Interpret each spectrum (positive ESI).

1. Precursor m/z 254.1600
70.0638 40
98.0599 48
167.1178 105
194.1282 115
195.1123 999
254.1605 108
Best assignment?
Fragment formulas: 195.1123 C10H15N2O2+, 194.1282 C10H16N3O+, 167.1178 C9H15N2O+, 98.0599 C5H8NO+. [M+H]+ of C11H19N5O2; a weak lead is Verpacamide A, NC(N)=NCCCC1NC(=O)C2CCCN2C1=O or something close to it. (p = 0.60). RT = 1.3 min.
Possible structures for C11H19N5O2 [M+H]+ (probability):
- Verpacamide A, NC(N)=NCCCC1NC(=O)C2CCCN2C1=O 60%
- other 40%

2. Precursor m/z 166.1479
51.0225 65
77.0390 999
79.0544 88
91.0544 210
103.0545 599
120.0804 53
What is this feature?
Unknown. RT = 1.6 min

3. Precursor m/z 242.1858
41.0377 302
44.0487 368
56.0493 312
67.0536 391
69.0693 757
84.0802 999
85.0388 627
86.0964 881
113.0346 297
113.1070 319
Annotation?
Ion formula C12H24N3O2+; adduct and structure open. A better scan would help confirm this. (p = 0.94). RT = 1.6 min.
Possible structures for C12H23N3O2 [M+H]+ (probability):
- 3-(4-aminobutyl)-6-(2-methylpropyl)piperazine-2,5-dione, CC(C)CC1NC(=O)C(CCCCN)NC1=O 33%
- 3-(4-aminobutyl)-6-[(2S)-butan-2-yl]piperazine-2,5-dione, CCC(C)C1NC(=O)C(CCCCN)NC1=O (in silico) 8%
- other 59%

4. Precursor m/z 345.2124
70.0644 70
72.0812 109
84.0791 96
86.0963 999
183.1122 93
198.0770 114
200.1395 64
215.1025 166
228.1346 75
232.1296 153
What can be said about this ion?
Assigned ions: 232.1296 C9H18N3O4+, 215.1025 C9H15N2O4+, 198.0770 C9H12NO4+, 183.1122 C9H15N2O2+, 86.0963 C5H12N+, 72.0812 C4H10N+. [M+H]+ of C15H28N4O5; a weak lead is Ile-Asn-Val, CCC(C)C(N)C(=O)NC(CC(N)=O)C(=O)NC(C(=O)O)C(C)C or something close to it. (p = 0.52). RT = 2.1 min.
Possible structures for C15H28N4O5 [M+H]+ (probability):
- Ile-Asn-Val, CCC(C)C(N)C(=O)NC(CC(N)=O)C(=O)NC(C(=O)O)C(C)C 38%
- Leu-Asn-Val, CC(C)CC(N)C(=O)NC(CC(N)=O)C(=O)NC(C(=O)O)C(C)C 7%
- other 55%

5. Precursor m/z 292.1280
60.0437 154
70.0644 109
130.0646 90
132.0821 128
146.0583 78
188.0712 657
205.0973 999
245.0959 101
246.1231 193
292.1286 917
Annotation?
Peaks explained: 205.0973 C11H13N2O2+, 188.0712 C11H10NO2+. [M+H]+ of C14H17N3O4; probably NC(CO)C(=O)NC(Cc1c[nH]c2ccccc12)C(=O)O or a near isomer. (p = 0.71). RT = 2.3 min.
Possible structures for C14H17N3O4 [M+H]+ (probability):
- NC(CO)C(=O)NC(Cc1c[nH]c2ccccc12)C(=O)O 71%
- other 29%

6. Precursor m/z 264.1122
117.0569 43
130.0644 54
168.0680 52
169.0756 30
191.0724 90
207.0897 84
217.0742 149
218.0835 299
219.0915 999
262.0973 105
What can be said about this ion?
Assigned ions: 219.0915 C15H11N2+, 130.0644 C9H8N+. Ion C16H14N3O+, likely [M+H]+ of C16H13N3O; structure open. (p = 0.82). RT = 2.7 min

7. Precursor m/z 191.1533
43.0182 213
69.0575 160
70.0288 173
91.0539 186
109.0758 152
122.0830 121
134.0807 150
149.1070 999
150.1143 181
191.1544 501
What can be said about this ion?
Fragment formulas: 149.1070 C9H13N2+, 109.0758 C6H9N2+, 91.0539 C7H7+. Ion C12H19N2+, likely [M+H]+ of C12H18N2; structure open. (p = 0.82). RT = 2.8 min

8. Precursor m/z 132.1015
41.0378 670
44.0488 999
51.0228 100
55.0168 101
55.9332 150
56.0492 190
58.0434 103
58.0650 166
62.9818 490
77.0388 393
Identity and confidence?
Assigned ions: 44.0488 C2H6N+, 41.0378 C3H5+. [M+H]+ of C6H13NO2; a weak lead is Leucine, CC(C)CC(N)C(=O)O or something close to it. Class: Carboxylic acids and derivatives. (p = 0.61). RT = 3.2 min.
Possible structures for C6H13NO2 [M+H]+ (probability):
- Leucine, CC(C)CC(N)C(=O)O 61%
- Isoleucine, CCC(C)C(N)C(=O)O 5%
- other 34%

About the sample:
Organism or sample type: Penicillium atrosanguineum
Instrument: 6545 Q-TOF LC/MS
Preparation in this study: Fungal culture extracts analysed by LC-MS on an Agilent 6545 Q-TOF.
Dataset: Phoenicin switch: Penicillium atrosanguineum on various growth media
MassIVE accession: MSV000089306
